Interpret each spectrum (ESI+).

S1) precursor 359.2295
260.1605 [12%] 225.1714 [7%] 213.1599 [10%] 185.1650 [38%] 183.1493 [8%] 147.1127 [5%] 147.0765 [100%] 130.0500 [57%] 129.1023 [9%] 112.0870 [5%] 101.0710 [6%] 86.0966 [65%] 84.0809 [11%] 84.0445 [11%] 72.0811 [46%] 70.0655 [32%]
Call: Ion C16H31N4O5+, likely [M+H]+ of C16H30N4O5; structure open. Class: Polypeptides. Estimated probability 0.97. Elutes at 0.5 min.
Candidates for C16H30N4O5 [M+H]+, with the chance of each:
- Val-Leu-Gln, CC(C)CC(NC(=O)C(N)C(C)C)C(=O)NC(CCC(N)=O)C(=O)O: 0.21
- Val-Ile-Gln, CCC(C)C(NC(=O)C(N)C(C)C)C(=O)NC(CCC(N)=O)C(=O)O: 0.12
- none of these: 0.67
Fragment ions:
- 70.0655 C4H8N+
- 72.0811 C4H10N+
- 84.0445 C4H6NO+
- 84.0809 C5H10N+
- 86.0966 C5H12N+
- 101.0710 C4H9N2O+
- 112.0870 C5H10N3+
- 129.1023 C6H13N2O+
- 130.0500 C5H8NO3+
- 147.0765 C5H11N2O3+
- 147.1127 C6H15N2O2+
- 183.1493 C10H19N2O+
- 185.1650 C10H21N2O+
- 213.1599 C11H21N2O2+
- 225.1714 C11H21N4O+
- 260.1605 C11H22N3O4+ (C5H9NO lost)

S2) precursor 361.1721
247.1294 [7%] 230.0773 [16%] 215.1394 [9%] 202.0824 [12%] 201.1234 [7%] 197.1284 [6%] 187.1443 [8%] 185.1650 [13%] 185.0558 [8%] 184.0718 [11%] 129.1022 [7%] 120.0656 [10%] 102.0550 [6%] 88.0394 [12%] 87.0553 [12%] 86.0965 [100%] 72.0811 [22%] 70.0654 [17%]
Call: Tentatively Asn-Asp-Ile, CCC(C)C(NC(=O)C(CC(=O)O)NC(=O)C(N)CC(N)=O)C(=O)O or a related isomer (C14H24N4O7, [M+H]+). Class: Polypeptides. Estimated probability 0.52. Elutes at 0.5 min.
Candidates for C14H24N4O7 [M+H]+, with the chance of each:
- Asn-Asp-Ile, CCC(C)C(NC(=O)C(CC(=O)O)NC(=O)C(N)CC(N)=O)C(=O)O: 0.31
- Asn-Asp-Leu, CC(C)CC(NC(=O)C(CC(=O)O)NC(=O)C(N)CC(N)=O)C(=O)O: 0.06
- none of these: 0.63
Fragment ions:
- 70.0654 C4H8N+
- 72.0811 C4H10N+
- 86.0965 C5H12N+
- 87.0553 C3H7N2O+
- 88.0394 C3H6NO2+
- 102.0550 C4H8NO2+
- 120.0656 C4H10NO3+
- 129.1022 C6H13N2O+
- 184.0718 C7H10N3O3+
- 185.0558 C7H9N2O4+
- 185.1650 C10H21N2O+
- 187.1443 C9H19N2O2+
- 197.1284 C10H17N2O2+
- 201.1234 C9H17N2O3+
- 202.0824 C7H12N3O4+
- 215.1394 C10H19N2O3+
- 230.0773 C8H12N3O5+
- 247.1294 C10H19N2O5+

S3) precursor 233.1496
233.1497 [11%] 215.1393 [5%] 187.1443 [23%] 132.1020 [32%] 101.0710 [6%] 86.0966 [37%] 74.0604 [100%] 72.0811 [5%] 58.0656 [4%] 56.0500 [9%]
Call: Ion C10H21N2O4+, likely [M+H]+ of C10H20N2O4; structure open. Class: Carboxylic acids and derivatives. Estimated probability 0.99. Elutes at 0.5 min.
Candidates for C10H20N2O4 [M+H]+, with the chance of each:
- Threonylleucine, CC(C)CC(NC(=O)C(N)C(C)O)C(=O)O: 0.30
- Thr-Ile, CCC(C)C(NC(=O)C(N)C(C)O)C(=O)O: 0.10
- none of these: 0.60
Fragment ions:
- 56.0500 C3H6N+
- 58.0656 C3H8N+
- 72.0811 C4H10N+
- 74.0604 C3H8NO+
- 86.0966 C5H12N+
- 101.0710 C4H9N2O+
- 132.1020 C6H14NO2+
- 187.1443 C9H19N2O2+ (CH2O2 lost)
- 215.1393 C10H19N2O3+ (H2O lost)
- 233.1497 precursor

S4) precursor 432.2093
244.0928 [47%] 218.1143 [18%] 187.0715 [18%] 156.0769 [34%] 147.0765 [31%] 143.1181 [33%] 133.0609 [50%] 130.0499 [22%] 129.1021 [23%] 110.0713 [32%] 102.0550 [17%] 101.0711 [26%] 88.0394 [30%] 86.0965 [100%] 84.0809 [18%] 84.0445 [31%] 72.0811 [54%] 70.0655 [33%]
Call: Ion C17H30N5O8+, likely [M+H]+ of C17H29N5O8; structure open. Estimated probability 0.89. Elutes at 0.4 min.
Candidates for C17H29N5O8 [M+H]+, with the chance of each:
- CC(NC(=O)C(CCC(N)=O)NC(=O)C(N)CC(=O)O)C(=O)NC(C(=O)O)C(C)C (in silico): 0.15
- none of these: 0.85
Fragment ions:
- 70.0655 C4H8N+
- 72.0811 C4H10N+
- 84.0445 C4H6NO+
- 84.0809 C5H10N+
- 86.0965 C5H12N+
- 88.0394 C3H6NO2+
- 101.0711 C4H9N2O+
- 102.0550 C4H8NO2+
- 110.0713 C5H8N3+
- 129.1021 C6H13N2O+
- 130.0499 C5H8NO3+
- 133.0609 C4H9N2O3+
- 143.1181 C7H15N2O+
- 147.0765 C5H11N2O3+
- 156.0769 C6H10N3O2+
- 187.0715 C7H11N2O4+
- 218.1143 C8H16N3O4+
- 244.0928 C9H14N3O5+

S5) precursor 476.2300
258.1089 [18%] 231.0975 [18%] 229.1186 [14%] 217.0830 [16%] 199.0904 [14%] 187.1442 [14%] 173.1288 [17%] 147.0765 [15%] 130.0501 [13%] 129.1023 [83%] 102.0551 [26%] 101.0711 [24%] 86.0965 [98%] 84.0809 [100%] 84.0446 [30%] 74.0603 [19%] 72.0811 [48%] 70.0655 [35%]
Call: By mass alone: 173.1288 C8H17N2O2+, 147.0765 C5H11N2O3+, 130.0501 C5H8NO3+, 129.1023 C6H13N2O+, 102.0551 C4H8NO2+, 101.0711 C4H9N2O+, 86.0965 C5H12N+, 84.0809 C5H10N+, 84.0446 C4H6NO+, 74.0603 C3H8NO+, 72.0811 C4H10N+, 70.0655 C4H8N+. Formula: undetermined. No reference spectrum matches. Elutes at 0.5 min.

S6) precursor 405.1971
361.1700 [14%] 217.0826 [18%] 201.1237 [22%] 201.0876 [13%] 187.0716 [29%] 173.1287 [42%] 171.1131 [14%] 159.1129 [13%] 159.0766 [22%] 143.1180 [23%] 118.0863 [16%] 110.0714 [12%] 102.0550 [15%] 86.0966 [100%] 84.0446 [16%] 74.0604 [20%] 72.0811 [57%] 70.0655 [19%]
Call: Ion C16H29N4O8+, likely [M+H]+ of C16H28N4O8; structure open. Estimated probability 0.85. Elutes at 0.5 min.
Fragment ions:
- 70.0655 C4H8N+
- 72.0811 C4H10N+
- 74.0604 C3H8NO+
- 84.0446 C4H6NO+
- 86.0966 C5H12N+
- 102.0550 C4H8NO2+
- 110.0714 C5H8N3+
- 118.0863 C5H12NO2+
- 143.1180 C7H15N2O+
- 159.0766 C6H11N2O3+
- 159.1129 C7H15N2O2+
- 171.1131 C8H15N2O2+
- 173.1287 C8H17N2O2+
- 187.0716 C7H11N2O4+
- 201.0876 C8H13N2O4+
- 201.1237 C9H17N2O3+
- 217.0826 C8H13N2O5+

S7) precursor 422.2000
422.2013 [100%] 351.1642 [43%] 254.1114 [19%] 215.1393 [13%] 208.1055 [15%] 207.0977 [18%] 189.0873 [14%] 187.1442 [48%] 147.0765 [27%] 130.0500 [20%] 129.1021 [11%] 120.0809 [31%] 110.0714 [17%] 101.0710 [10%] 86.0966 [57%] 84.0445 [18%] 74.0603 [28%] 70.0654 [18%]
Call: Ion formula probably C17H29N5NaO6+. Another ion of the same compound would help confirm this. Estimated probability 0.76. Elutes at 0.5 min.
Fragment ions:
- 70.0654 C4H8N+
- 74.0603 C3H8NO+
- 84.0445 C4H6NO+
- 86.0966 C5H12N+
- 101.0710 C4H9N2O+
- 110.0714 C5H8N3+
- 120.0809 C8H10N+
- 129.1021 C6H13N2O+
- 130.0500 C5H8NO3+
- 147.0765 C5H11N2O3+
- 187.1442 C9H19N2O2+
- 189.0873 C7H13N2O4+
- 207.0977 C7H15N2O5+
- 208.1055 C8H15N3NaO2+
- 215.1393 C10H19N2O3+
- 254.1114 C9H17N3NaO4+
- 351.1642 C14H24N4NaO5+ (C3H5NO lost)
- 422.2013 precursor

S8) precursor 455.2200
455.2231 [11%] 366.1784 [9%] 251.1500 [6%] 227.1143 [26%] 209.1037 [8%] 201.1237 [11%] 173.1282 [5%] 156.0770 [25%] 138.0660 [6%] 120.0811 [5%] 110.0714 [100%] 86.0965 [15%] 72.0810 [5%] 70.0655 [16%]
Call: By mass alone: 156.0770 C6H10N3O2+, 138.0660 C6H8N3O+, 120.0811 C8H10N+, 110.0714 C5H8N3+, 86.0965 C5H12N+, 70.0655 C4H8N+. Formula: undetermined. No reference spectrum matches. Elutes at 0.5 min.

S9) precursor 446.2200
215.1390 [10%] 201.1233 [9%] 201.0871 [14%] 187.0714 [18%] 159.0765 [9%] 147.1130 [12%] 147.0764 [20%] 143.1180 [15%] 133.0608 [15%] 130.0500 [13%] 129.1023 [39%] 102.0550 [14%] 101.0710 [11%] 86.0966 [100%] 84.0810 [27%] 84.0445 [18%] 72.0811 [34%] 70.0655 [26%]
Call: By mass alone: 159.0765 C6H11N2O3+, 147.1130 C6H15N2O2+, 147.0764 C5H11N2O3+, 143.1180 C7H15N2O+, 130.0500 C5H8NO3+, 129.1023 C6H13N2O+, 102.0550 C4H8NO2+, 101.0710 C4H9N2O+, 86.0966 C5H12N+, 84.0810 C5H10N+, 84.0445 C4H6NO+, 72.0811 C4H10N+, 70.0655 C4H8N+. Formula: undetermined. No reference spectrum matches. Elutes at 0.4 min.

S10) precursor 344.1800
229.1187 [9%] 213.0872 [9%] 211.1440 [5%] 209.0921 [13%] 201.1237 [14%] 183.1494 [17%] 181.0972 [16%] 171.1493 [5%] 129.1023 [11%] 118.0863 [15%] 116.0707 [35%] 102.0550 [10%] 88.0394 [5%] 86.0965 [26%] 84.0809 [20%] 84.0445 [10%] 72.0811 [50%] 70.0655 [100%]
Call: Tentatively Glu-Val-Pro, CC(C)C(NC(=O)C(N)CCC(=O)O)C(=O)N1CCCC1C(=O)O or a related isomer (C15H25N3O6, [M+H]+). Class: Carboxylic acids and derivatives. Estimated probability 0.56. Elutes at 0.5 min.
Candidates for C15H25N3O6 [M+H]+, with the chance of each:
- Glu-Val-Pro, CC(C)C(NC(=O)C(N)CCC(=O)O)C(=O)N1CCCC1C(=O)O: 0.56
- Val-Glu-Pro, CC(C)C(N)C(=O)NC(CCC(=O)O)C(=O)N1CCCC1C(=O)O: 0.04
- Pro-Glu-Val, CC(C)C(NC(=O)C(CCC(=O)O)NC(=O)C1CCCN1)C(=O)O: 0.04
- none of these: 0.36
Fragment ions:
- 70.0655 C4H8N+
- 72.0811 C4H10N+
- 84.0445 C4H6NO+
- 84.0809 C5H10N+
- 86.0965 C5H12N+
- 88.0394 C3H6NO2+
- 102.0550 C4H8NO2+
- 116.0707 C5H10NO2+
- 118.0863 C5H12NO2+
- 129.1023 C6H13N2O+
- 171.1493 C9H19N2O+
- 181.0972 C9H13N2O2+
- 183.1494 C10H19N2O+
- 201.1237 C9H17N2O3+
- 209.0921 C10H13N2O3+
- 211.1440 C11H19N2O2+
- 213.0872 C9H13N2O4+
- 229.1187 C10H17N2O4+

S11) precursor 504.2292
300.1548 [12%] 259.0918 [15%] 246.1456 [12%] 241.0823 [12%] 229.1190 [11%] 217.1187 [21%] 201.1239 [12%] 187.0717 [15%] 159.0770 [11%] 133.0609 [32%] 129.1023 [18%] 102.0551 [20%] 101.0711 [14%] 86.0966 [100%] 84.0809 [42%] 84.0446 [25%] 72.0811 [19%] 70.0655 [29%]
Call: Ion formula probably C20H34N5O10+. Estimated probability 0.75. Elutes at 0.5 min.
Fragment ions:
- 70.0655 C4H8N+
- 72.0811 C4H10N+
- 84.0446 C4H6NO+
- 84.0809 C5H10N+
- 86.0966 C5H12N+
- 101.0711 C4H9N2O+
- 102.0551 C4H8NO2+
- 129.1023 C6H13N2O+
- 133.0609 C4H9N2O3+
- 159.0770 C6H11N2O3+
- 187.0717 C7H11N2O4+
- 201.1239 C9H17N2O3+
- 217.1187 C9H17N2O4+
- 229.1190 C10H17N2O4+
- 241.0823 C10H13N2O5+
- 246.1456 C10H20N3O4+
- 259.0918 C10H15N2O6+
- 300.1548 C13H22N3O5+

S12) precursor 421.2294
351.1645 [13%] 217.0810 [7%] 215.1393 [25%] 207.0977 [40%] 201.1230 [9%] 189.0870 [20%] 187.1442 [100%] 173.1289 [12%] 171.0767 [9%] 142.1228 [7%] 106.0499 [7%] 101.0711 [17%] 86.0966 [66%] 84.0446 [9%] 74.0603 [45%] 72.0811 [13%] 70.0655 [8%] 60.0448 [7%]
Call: Ion formula probably C17H33N4O8+. Another ion of the same compound would help confirm this. Estimated probability 0.62. Elutes at 0.4 min.
Fragment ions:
- 60.0448 C2H6NO+
- 70.0655 C4H8N+
- 72.0811 C4H10N+
- 74.0603 C3H8NO+
- 84.0446 C4H6NO+
- 86.0966 C5H12N+
- 101.0711 C4H9N2O+
- 106.0499 C3H8NO3+
- 142.1228 C8H16NO+
- 171.0767 C7H11N2O3+
- 173.1289 C8H17N2O2+
- 187.1442 C9H19N2O2+
- 189.0870 C7H13N2O4+
- 201.1230 C9H17N2O3+
- 207.0977 C7H15N2O5+
- 215.1393 C10H19N2O3+

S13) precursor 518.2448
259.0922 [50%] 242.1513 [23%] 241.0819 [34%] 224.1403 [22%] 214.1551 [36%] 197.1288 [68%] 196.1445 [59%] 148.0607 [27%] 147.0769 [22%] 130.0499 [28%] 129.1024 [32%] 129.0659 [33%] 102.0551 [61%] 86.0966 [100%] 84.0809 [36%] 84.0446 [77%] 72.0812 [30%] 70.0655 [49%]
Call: Ion formula probably C21H36N5O10+. Estimated probability 0.53. Elutes at 0.5 min.
Fragment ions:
- 70.0655 C4H8N+
- 72.0812 C4H10N+
- 84.0446 C4H6NO+
- 84.0809 C5H10N+
- 86.0966 C5H12N+
- 102.0551 C4H8NO2+
- 129.0659 C5H9N2O2+
- 129.1024 C6H13N2O+
- 130.0499 C5H8NO3+
- 147.0769 C5H11N2O3+
- 148.0607 C5H10NO4+
- 196.1445 C10H18N3O+
- 197.1288 C10H17N2O2+
- 214.1551 C10H20N3O2+
- 224.1403 C11H18N3O2+
- 241.0819 C10H13N2O5+
- 259.0922 C10H15N2O6+

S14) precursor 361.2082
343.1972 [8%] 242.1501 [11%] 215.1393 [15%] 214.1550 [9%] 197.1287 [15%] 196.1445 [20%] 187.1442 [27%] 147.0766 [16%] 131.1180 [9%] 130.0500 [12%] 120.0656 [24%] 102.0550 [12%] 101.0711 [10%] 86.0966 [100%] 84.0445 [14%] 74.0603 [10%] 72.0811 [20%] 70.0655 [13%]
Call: Tentatively Leu-Gln-Thr, CC(C)CC(N)C(=O)NC(CCC(N)=O)C(=O)NC(C(=O)O)C(C)O or a related isomer (C15H28N4O6, [M+H]+). Estimated probability 0.52. Elutes at 0.4 min.
Candidates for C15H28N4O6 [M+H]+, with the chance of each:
- Leu-Gln-Thr, CC(C)CC(N)C(=O)NC(CCC(N)=O)C(=O)NC(C(=O)O)C(C)O: 0.33
- Leu-Thr-Gln, CC(C)CC(N)C(=O)NC(C(=O)NC(CCC(N)=O)C(=O)O)C(C)O: 0.05
- Ile-Gln-Thr, CCC(C)C(N)C(=O)NC(CCC(N)=O)C(=O)NC(C(=O)O)C(C)O: 0.05
- none of these: 0.57
Fragment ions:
- 70.0655 C4H8N+
- 72.0811 C4H10N+
- 74.0603 C3H8NO+
- 84.0445 C4H6NO+
- 86.0966 C5H12N+
- 101.0711 C4H9N2O+
- 102.0550 C4H8NO2+
- 120.0656 C4H10NO3+
- 130.0500 C5H8NO3+
- 131.1180 C6H15N2O+
- 147.0766 C5H11N2O3+
- 187.1442 C9H19N2O2+
- 196.1445 C10H18N3O+
- 197.1287 C10H17N2O2+
- 214.1550 C10H20N3O2+
- 215.1393 C10H19N2O3+
- 242.1501 C11H20N3O3+
- 343.1972 C15H27N4O5+ (H2O lost)

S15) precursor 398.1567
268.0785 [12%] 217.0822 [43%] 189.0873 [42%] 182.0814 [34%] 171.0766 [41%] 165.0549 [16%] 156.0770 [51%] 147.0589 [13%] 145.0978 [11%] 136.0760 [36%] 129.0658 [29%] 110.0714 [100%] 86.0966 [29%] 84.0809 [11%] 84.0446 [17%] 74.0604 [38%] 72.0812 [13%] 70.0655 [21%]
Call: Tentatively Thr-Asp-Tyr, CC(O)C(N)C(=O)NC(CC(=O)O)C(=O)NC(Cc1ccc(O)cc1)C(=O)O or a related isomer (C17H23N3O8, [M+H]+). Class: Polypeptides. Estimated probability 0.56. Elutes at 0.5 min.
Candidates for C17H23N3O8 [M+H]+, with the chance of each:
- Thr-Asp-Tyr, CC(O)C(N)C(=O)NC(CC(=O)O)C(=O)NC(Cc1ccc(O)cc1)C(=O)O: 0.56
- none of these: 0.44
Fragment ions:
- 70.0655 C4H8N+
- 72.0812 C4H10N+
- 74.0604 C3H8NO+
- 84.0446 C4H6NO+
- 84.0809 C5H10N+
- 86.0966 C5H12N+
- 110.0714 C5H8N3+
- 129.0658 C5H9N2O2+
- 136.0760 C8H10NO+
- 145.0978 C6H13N2O2+
- 156.0770 C6H10N3O2+
- 165.0549 C9H9O3+
- 171.0766 C7H11N2O3+
- 182.0814 C9H12NO3+
- 189.0873 C7H13N2O4+
- 217.0822 C8H13N2O5+
- 268.0785 C7H14N3O8+

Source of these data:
Organism or sample type: Mus musculus
Instrument: Q Exactive
Preparation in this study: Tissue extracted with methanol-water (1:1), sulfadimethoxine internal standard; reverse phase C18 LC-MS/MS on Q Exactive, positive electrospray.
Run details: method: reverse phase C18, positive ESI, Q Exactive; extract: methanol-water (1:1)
Dataset: ABX 3D Mouse Plates 1-16
Accession: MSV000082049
